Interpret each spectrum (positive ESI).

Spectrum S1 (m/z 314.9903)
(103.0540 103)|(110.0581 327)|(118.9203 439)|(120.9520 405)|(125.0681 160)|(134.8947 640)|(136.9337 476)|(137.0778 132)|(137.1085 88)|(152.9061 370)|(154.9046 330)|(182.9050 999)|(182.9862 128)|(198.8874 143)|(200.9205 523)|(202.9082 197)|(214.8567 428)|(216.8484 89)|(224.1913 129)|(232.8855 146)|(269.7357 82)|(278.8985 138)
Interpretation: Likely inorganic or metal-containing ion. Eluted at 139 s.

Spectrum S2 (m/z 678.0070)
(134.9866 109)|(136.0595 187)|(136.9365 114)|(174.0157 116) = C4H4N3O5+|(176.9935 102)|(214.9486 207)|(216.9079 489)|(232.9651 165)|(250.0946 99) = C10H12N5O3+|(282.8980 95)|(288.9299 104)|(312.0516 611)|(312.9273 627)|(330.0607 719)|(330.9378 999)|(331.0623 104)|(331.9457 111)|(332.9406 144)|(350.0070 638)|(368.0243 141)|(410.9013 225)|(447.9905 113)
Interpretation: Tentative composition C15H24KN5O17P3+. Eluted at 141 s.

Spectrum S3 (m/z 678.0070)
(134.9832 108)|(136.0611 311) = C4H10NO4+|(136.9417 78)|(174.0194 152)|(212.8547 164)|(214.0702 147)|(214.9494 178)|(216.9075 389)|(218.9076 90)|(250.9738 177)|(298.8956 125) = C2HKN2O11P+|(312.0533 297)|(312.9213 121) = CH7KO14P+|(330.0630 627)|(330.9381 999)|(331.0609 87) = C14H12N4O4P+|(333.9450 159)|(350.0045 387)|(368.0161 235)|(410.9072 368)|(447.9830 194)|(465.9939 126)
Interpretation: Tentative composition C15H24KN5O17P3+. Eluted at 145 s.

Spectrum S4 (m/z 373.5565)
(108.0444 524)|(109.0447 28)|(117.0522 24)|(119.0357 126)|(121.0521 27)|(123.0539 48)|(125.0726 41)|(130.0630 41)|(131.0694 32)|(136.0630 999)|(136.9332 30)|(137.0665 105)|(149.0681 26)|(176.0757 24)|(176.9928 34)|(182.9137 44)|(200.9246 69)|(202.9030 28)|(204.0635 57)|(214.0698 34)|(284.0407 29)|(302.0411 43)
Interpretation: Low-mass fragments fit 119.0357 C5H3N4+, 108.0444 C6H6NO+. Eluted at 145 s.

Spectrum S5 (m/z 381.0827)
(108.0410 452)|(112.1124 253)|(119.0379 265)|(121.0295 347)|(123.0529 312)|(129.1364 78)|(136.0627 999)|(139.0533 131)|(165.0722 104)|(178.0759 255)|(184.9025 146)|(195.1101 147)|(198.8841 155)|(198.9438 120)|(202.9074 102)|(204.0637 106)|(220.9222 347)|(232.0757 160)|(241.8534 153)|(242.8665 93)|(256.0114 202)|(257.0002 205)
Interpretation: Low-mass fragments fit 136.0627 C5H6N5+, 112.1124 C7H14N+. Eluted at 147 s.

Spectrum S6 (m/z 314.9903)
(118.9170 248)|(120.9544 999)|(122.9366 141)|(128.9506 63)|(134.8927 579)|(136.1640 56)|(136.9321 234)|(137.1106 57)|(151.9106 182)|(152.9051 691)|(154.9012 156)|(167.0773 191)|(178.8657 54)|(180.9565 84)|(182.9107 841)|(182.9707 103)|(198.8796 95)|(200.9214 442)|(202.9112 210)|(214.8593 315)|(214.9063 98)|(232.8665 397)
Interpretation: Likely inorganic or metal-containing ion. Eluted at 149 s.

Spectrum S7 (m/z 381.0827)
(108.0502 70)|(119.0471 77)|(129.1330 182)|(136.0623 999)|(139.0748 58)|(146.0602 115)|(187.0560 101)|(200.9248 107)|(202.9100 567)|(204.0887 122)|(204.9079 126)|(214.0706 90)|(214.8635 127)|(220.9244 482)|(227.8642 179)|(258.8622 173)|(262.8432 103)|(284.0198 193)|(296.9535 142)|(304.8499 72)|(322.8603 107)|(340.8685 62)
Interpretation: Low-mass fragments fit 146.0602 C9H8NO+, 136.0623 C5H6N5+. Eluted at 153 s.

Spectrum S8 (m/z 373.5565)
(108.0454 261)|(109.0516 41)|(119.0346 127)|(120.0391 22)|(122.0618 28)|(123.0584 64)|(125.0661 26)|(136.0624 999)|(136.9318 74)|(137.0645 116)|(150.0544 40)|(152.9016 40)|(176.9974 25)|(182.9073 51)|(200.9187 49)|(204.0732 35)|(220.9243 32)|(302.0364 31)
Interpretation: Low-mass fragments fit 136.0624 C5H6N5+, 119.0346 C4H7O4+. Eluted at 157 s.

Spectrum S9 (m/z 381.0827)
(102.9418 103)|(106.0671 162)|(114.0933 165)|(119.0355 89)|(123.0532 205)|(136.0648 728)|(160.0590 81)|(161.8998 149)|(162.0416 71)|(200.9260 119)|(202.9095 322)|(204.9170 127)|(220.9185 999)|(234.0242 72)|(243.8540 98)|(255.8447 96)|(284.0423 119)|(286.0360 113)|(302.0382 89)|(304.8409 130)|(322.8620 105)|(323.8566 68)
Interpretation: Low-mass fragments fit 162.0416 C6H4N5O+, 119.0355 C5H3N4+. Eluted at 160 s.

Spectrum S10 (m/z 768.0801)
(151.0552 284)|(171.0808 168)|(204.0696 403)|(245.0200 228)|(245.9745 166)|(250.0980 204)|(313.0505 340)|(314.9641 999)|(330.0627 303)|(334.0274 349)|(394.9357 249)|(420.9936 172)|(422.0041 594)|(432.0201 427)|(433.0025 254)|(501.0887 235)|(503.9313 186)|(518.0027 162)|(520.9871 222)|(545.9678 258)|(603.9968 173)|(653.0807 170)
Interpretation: Low-mass fragments fit 171.0808 C12H11O+, 151.0552 C12H7+. Eluted at 161 s.

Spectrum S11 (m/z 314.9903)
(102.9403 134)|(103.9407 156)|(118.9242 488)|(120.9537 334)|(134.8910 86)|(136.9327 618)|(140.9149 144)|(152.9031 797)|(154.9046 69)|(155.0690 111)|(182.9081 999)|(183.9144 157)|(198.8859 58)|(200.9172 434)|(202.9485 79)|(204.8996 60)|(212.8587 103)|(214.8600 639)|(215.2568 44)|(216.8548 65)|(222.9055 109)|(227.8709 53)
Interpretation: Likely inorganic or metal-containing ion. Eluted at 162 s.

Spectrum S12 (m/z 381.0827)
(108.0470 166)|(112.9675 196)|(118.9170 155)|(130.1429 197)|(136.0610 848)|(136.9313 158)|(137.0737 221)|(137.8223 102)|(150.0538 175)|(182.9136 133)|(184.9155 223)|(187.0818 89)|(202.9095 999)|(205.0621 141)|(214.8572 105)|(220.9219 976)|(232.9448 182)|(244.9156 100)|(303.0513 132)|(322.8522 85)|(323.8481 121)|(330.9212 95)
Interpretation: Likely inorganic or metal-containing ion. Eluted at 170 s.

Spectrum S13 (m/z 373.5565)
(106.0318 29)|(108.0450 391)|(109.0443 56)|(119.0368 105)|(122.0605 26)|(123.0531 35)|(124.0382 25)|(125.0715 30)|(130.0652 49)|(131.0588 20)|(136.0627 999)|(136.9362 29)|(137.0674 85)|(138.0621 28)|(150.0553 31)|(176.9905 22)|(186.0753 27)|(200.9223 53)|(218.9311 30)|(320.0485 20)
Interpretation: Low-mass fragments fit 136.0627 C5H6N5+, 108.0450 C6H6NO+. Eluted at 173 s.

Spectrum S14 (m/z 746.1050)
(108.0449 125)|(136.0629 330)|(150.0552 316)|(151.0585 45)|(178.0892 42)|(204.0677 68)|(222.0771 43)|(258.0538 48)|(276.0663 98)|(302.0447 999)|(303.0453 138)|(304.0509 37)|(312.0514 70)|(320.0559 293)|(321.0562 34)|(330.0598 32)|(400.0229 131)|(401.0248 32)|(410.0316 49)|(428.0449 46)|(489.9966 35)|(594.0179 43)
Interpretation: Low-mass fragments fit 150.0552 C8H8NO2+, 108.0449 C6H6NO+. Eluted at 175 s.

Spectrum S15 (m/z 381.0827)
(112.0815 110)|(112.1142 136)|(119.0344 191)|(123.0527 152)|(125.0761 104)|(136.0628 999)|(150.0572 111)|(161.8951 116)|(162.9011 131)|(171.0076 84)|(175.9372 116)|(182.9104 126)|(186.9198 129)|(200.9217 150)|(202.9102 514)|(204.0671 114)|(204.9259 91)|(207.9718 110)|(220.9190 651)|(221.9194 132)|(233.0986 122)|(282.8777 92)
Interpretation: Low-mass fragments fit 119.0344 C4H7O4+. Eluted at 176 s.

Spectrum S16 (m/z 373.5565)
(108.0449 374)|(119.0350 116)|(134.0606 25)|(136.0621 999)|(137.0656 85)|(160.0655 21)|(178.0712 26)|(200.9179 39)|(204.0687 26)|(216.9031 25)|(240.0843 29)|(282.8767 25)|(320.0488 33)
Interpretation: Low-mass fragments fit 136.0621 C5H6N5+, 108.0449 C6H6NO+. Eluted at 179 s.

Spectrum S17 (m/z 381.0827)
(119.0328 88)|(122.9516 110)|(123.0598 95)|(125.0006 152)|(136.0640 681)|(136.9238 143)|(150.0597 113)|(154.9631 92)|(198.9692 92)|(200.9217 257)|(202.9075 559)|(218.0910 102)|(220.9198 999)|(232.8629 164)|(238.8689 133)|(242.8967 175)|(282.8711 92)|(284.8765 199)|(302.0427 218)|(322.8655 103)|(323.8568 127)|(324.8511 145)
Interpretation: Likely inorganic or metal-containing ion. Eluted at 188 s.

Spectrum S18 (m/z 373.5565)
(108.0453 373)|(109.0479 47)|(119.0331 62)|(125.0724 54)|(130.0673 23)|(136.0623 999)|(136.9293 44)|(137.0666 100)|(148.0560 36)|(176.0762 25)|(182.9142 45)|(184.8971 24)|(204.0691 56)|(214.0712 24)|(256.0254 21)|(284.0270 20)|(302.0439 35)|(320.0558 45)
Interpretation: Low-mass fragments fit 136.0623 C5H6N5+, 108.0453 C6H6NO+. Eluted at 189 s.

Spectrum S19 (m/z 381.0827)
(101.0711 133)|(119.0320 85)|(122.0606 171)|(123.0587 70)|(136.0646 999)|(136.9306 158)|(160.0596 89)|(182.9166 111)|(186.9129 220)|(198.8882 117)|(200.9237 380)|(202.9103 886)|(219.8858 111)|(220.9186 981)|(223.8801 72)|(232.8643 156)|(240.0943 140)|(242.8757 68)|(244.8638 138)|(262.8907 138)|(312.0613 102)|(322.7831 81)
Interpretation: Likely inorganic or metal-containing ion. Eluted at 192 s.

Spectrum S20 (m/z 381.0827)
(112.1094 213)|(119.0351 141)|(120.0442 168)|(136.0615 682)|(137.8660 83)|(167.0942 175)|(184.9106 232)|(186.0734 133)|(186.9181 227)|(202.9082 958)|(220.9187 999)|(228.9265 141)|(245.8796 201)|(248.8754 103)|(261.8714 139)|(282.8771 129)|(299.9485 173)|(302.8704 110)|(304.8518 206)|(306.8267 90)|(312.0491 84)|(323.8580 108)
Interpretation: Likely inorganic or metal-containing ion. Eluted at 198 s.

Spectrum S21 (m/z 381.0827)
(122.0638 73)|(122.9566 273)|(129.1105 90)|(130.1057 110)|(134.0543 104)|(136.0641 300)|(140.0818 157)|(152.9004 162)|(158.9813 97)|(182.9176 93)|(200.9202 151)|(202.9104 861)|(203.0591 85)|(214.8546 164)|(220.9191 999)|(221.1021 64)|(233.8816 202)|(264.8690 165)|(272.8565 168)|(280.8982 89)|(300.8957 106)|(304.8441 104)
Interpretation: Likely inorganic or metal-containing ion. Eluted at 204 s.

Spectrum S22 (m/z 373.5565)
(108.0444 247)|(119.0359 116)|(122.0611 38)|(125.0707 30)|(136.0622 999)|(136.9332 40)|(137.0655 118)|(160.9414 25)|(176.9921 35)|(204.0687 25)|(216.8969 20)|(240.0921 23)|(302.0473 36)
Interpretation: Low-mass fragments fit 136.0622 C5H6N5+, 119.0359 C5H3N4+, 108.0444 C6H6NO+. Eluted at 211 s.

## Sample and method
Listed for the study as a whole: Human, Rat, Mouse, Monkey
Acquired on: 6530 QTOF/MS
Time: 4 h
Material: liver microsomes
Project: sildenafil citrate in vitro metabolism data at human, rat, mouse, monkey, dog microsome
MassIVE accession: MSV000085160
